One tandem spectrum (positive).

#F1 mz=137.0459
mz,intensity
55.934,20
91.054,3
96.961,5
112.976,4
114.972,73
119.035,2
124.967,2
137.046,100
Best ion formula, uncertain: C5H5N4O+. Eluted at 53 s. CE 30.

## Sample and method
Acquired on: Thermo Orbitrap Exploris 120
Study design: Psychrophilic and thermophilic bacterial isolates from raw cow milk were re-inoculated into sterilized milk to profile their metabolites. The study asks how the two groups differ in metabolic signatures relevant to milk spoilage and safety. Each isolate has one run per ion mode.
Sample: strain: isolate CR2; material: sterilized milk culture; group: thermophile; method: positive ion mode; treatment: thermophilic isolate inoculated, 55 C for 48 hours
Dataset: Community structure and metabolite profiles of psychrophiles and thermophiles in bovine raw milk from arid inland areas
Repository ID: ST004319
